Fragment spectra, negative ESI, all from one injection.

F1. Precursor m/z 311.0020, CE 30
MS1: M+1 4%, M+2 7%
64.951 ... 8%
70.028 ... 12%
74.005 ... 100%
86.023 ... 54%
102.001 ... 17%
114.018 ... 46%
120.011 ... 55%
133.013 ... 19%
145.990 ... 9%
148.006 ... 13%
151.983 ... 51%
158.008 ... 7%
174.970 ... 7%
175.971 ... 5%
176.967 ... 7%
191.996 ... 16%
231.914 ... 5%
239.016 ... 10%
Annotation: [M-H]- of C8H12N2O7S2; best candidate, uncertain: NC(CSSCC(NC(=O)C(=O)O)C(=O)O)C(=O)O. Likely class: Carboxylic acids and derivatives. RT 73 s.
Peaks: 239.016 C6H11N2O4S2- (C2O3 lost) | 191.996 C5H6NO5S- | 176.967 C5H5O3S2- | 174.970 C5H3O5S- | 148.006 C4H6NO3S- | 145.990 C4H4NO3S- | 120.011 C3H6NO2S- | 114.018 C4H4NO3- | 102.001 C3H4NOS- | 86.023 C3H4NO2- | 74.005 C2H4NS- | 70.028 C3H4NO- | 64.951 HS2-
Structure candidates for C8H12N2O7S2 [M-H]-, most likely first: 52% NC(CSSCC(NC(=O)C(=O)O)C(=O)O)C(=O)O | 4% NC(CSSCC(N)C(=O)OC(=O)O)C(=O)OC=O | 3% NC(CSSC(C(=O)C(=O)O)C(N)C(=O)O)C(=O)O (in silico) | 41% other

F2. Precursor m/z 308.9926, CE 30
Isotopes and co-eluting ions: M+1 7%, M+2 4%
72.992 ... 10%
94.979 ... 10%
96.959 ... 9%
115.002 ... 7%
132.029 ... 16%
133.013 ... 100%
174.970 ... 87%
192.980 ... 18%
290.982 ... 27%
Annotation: Precursor loses H2O to 290.982. Fragments with one fitting formula: 115.002 C4H3O4-, 72.992 C2HO3-. Ranked ion formulas (unconfirmed): C8H10N2O7PS-, score 0.17. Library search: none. RT 73 s.

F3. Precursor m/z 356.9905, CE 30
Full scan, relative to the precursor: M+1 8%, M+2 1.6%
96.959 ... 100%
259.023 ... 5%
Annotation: Reads as inorganic or metal-containing ion. A better scan would help confirm this. RT 74 s.

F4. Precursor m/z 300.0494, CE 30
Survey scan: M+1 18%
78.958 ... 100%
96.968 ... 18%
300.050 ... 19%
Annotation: [M-H]- of C8H16NO9P; best candidate, uncertain: N-Acetyl-D-Glucosamine 6-Phosphate, CC(=O)NC1C(O)OC(COP(=O)(O)O)C(O)C1O. Likely class: Organooxygen compounds. RT 74 s.
Peaks: 300.050 precursor | 96.968 H2O4P- | 78.958 O3P-
Structure candidates for C8H16NO9P [M-H]-, most likely first: 61% N-Acetyl-D-Glucosamine 6-Phosphate, CC(=O)NC1C(O)OC(COP(=O)(O)O)C(O)C1O | 7% CC(=O)NC(C=O)C(O)C(O)C(O)COP(=O)(O)O | 32% other

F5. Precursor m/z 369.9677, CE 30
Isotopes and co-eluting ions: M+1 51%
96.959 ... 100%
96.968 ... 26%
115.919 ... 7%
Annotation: Reads as inorganic or metal-containing ion. RT 74 s.

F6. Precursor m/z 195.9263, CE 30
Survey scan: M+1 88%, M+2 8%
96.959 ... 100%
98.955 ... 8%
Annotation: Reads as inorganic or metal-containing ion. RT 74 s.

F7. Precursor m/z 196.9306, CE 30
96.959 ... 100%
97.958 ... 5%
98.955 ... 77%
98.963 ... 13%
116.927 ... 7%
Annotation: Reads as inorganic or metal-containing ion. The spectrum may be mixed. RT 74 s.

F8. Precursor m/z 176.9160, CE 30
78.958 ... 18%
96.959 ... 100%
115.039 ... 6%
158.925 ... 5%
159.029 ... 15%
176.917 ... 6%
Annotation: Reads as inorganic or metal-containing ion. RT 74 s.

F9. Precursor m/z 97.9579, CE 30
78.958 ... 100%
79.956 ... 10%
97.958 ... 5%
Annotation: Reads as inorganic or metal-containing ion. A better scan would help confirm this. RT 75 s.

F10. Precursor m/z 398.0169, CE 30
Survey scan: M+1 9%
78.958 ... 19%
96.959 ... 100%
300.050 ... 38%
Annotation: Reads as inorganic or metal-containing ion. RT 75 s.

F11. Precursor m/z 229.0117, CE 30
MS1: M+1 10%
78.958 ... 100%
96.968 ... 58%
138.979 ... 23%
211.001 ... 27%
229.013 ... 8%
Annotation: [M-H]- of C5H11O8P; best candidate, uncertain: Ribose-5-phosphate, O=CC(O)C(O)C(O)COP(=O)(O)O. RT 75 s.
Peaks: 211.001 C5H8O7P- (H2O lost) | 138.979 C2H4O5P- (C3H6O3 lost) | 96.968 H2O4P- | 78.958 O3P-
Structure candidates for C5H11O8P [M-H]-, most likely first: 58% Ribose-5-phosphate, O=CC(O)C(O)C(O)COP(=O)(O)O | 8% Ribose 5-phosphate, O=P(O)(O)OCC1OC(O)C(O)C1O | 34% other

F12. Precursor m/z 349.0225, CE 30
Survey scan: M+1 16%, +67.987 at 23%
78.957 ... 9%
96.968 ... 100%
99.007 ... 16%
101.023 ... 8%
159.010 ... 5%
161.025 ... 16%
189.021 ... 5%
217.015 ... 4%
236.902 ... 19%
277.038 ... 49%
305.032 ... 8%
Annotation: Ranked ion formulas (unconfirmed): C14H10N2O7P-, score 0.11. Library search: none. RT 75 s.

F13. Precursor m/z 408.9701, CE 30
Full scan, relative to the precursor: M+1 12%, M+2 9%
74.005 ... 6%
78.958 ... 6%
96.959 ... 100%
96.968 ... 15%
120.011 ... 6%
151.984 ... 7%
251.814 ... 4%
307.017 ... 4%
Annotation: Reads as inorganic or metal-containing ion. RT 75 s.

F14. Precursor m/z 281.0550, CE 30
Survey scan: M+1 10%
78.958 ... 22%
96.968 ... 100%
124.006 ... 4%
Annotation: Reads as inorganic or metal-containing ion. RT 75 s.

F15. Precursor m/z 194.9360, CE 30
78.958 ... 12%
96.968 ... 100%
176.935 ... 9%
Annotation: Reads as inorganic or metal-containing ion. The spectrum may be mixed. RT 76 s.

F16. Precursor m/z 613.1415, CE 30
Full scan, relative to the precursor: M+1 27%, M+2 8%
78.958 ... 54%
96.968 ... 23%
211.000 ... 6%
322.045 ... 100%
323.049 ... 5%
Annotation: [M-H]- of C20H31N4O16P, probably CMP-N-acetyl-beta-neuraminate, CC(=O)NC1C(O)CC(OP(=O)(O)OCC2OC(n3ccc(N)nc3=O)C(O)C2O)(C(=O)O)OC1C(O)C(O)CO. Likely class: Pyrimidine nucleotides. RT 77 s.
Peaks: 96.968 H2O4P- dihydrogen phosphate | 78.958 O3P- metaphosphate
Structure candidates for C20H31N4O16P [M-H]-, most likely first: 76% CMP-N-acetyl-beta-neuraminate, CC(=O)NC1C(O)CC(OP(=O)(O)OCC2OC(n3ccc(N)nc3=O)C(O)C2O)(C(=O)O)OC1C(O)C(O)CO | 24% other

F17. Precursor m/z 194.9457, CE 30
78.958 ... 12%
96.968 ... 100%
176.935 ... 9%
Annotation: Reads as inorganic or metal-containing ion. RT 77 s.

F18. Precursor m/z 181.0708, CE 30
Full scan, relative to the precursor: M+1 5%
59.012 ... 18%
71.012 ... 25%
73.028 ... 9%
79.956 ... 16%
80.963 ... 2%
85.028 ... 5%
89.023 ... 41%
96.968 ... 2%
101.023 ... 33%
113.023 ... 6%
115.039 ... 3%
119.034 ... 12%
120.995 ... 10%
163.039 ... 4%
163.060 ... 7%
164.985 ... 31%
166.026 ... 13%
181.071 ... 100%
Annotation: [M-H]- of C6H14O6; a weak lead is Mannitol, OCC(O)C(O)C(O)C(O)CO or something close to it. RT 78 s.
Peaks: 181.071 precursor | 163.060 C6H11O5- (H2O lost) | 119.034 C4H7O4- (C2H6O2 lost) | 115.039 C5H7O3- (CH6O3 lost) | 113.023 C5H5O3- (CH8O3 lost) | 101.023 C4H5O3- (C2H8O3 lost) | 89.023 C3H5O3- (C3H8O3 lost) | 85.028 C4H5O2- (C2H8O4 lost) | 73.028 C3H5O2- | 71.012 C3H3O2- | 59.012 C2H3O2-
Structure candidates for C6H14O6 [M-H]-, most likely first: 57% Mannitol, OCC(O)C(O)C(O)C(O)CO | 8% 2-(hydroxymethyl)pentane-1,2,3,4,5-pentol, OCC(O)C(O)C(O)(CO)CO | 7% OCOCC(O)C(O)C(O)CO | 6% 4-(hydroxymethoxy)pentane-1,2,3,5-tetrol, OCOC(CO)C(O)C(O)CO | 6% hexane-1,1,2,4,5,6-hexol, OCC(O)C(O)CC(O)C(O)O | 16% other

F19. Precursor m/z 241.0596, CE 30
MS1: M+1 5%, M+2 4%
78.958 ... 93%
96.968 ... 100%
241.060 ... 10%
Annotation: Ion C6H14N2O6P-, likely [M-H]- of C6H15N2O6P; structure open. RT 78 s.
Peaks: 241.060 precursor | 96.968 H2O4P- | 78.958 O3P-
Structure candidates for C6H15N2O6P [M-H]-, most likely first: 6% NCCCNC(COP(=O)(O)O)C(=O)O (in silico) | 5% 5-phosphonooxy-lysine, NCC(CCC(N)C(=O)O)OP(=O)(O)O | 89% other

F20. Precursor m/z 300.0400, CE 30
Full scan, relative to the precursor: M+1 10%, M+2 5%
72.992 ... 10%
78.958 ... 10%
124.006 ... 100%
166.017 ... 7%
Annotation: Precursor loses C6H8O6 to 124.006. Ranked ion formulas (unconfirmed): C8H16NO7P2-, score 0.68. If C8H16NO7P2-: fragment formulas: 78.958 O3P-, 72.992 C2HO3-. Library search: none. RT 78 s.

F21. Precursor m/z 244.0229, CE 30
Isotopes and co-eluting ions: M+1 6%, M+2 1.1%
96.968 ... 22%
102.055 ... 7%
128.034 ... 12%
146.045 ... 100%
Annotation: Ion formula probably C5H11NO8P-. Likely class: Carboxylic acids and derivatives. RT 78 s.
Peaks: 146.045 C5H8NO4- (H3PO4 lost) | 128.034 C5H6NO3- | 102.055 C4H8NO2- | 96.968 H2O4P-

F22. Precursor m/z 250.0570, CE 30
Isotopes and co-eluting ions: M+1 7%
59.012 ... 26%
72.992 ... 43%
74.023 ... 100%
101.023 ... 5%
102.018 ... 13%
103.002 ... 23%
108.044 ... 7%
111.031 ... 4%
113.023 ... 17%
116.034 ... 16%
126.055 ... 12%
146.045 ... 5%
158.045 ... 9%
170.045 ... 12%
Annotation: Precursor loses C6H8O6 to 74.023. Ranked ion formulas (unconfirmed): C8H12NO8-, score 0.84. Top candidate: [M-H]- of C8H13NO8. If C8H12NO8-: fragments: 170.045 C7H8NO4-, 158.045 C6H8NO4-, 146.045 C5H8NO4-, 126.055 C6H8NO2-, 116.034 C4H6NO3-, 113.023 C5H5O3-, 108.044 C6H6NO-, 103.002 C3H3O4-, 102.018 C3H4NO3-, 101.023 C4H5O3-, 74.023 C2H4NO2-, 72.992 C2HO3-, 59.012 C2H3O2-. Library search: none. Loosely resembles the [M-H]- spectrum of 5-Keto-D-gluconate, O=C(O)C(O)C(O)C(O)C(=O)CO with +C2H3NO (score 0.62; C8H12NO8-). RT 78 s.

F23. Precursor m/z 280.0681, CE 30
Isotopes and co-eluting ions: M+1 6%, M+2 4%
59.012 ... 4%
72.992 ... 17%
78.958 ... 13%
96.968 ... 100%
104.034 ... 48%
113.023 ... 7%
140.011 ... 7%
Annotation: Precursor loses C6H8O6 to 104.034. Fragments with one fitting formula: 104.034 C3H6NO3-, 72.992 C2HO3-. Ranked ion formulas (unconfirmed): C8H15N3O6P-, score 0.42. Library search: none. RT 78 s.

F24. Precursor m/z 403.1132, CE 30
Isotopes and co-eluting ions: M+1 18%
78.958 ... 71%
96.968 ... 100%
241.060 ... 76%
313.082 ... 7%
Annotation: Precursor loses C6H10O5 to 241.060. Ranked ion formulas (unconfirmed): C17H24O9P-, score 0.70. Top candidate: [M-H]- of C17H25O9P. If C17H24O9P-: peaks explained: 313.082 C14H18O6P-, 241.060 C11H14O4P-, 96.968 H2O4P-, 78.958 O3P-. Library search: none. RT 78 s.

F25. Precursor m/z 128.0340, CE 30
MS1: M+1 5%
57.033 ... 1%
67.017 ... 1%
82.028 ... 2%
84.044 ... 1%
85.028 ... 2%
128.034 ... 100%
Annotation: The ion is C5H6NO3-. A better scan would help confirm this. RT 79 s.
Peaks: 128.034 precursor | 85.028 C4H5O2- (HNCO lost) | 84.044 C4H6NO- (CO2 lost) | 82.028 C4H4NO- (CH2O2 lost) | 67.017 C4H3O- (CH3NO2 lost) | 57.033 C3H5O- (C2HNO2 lost)

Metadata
Organism: Mus musculus
Instrument: Thermo Q Exactive Orbitrap
Time: day 21 after surgery
Method: negative mode
Treatment: unilateral ischemia-reperfusion (UIR)
Material: kidney
Strain: C57BL/6
Dataset: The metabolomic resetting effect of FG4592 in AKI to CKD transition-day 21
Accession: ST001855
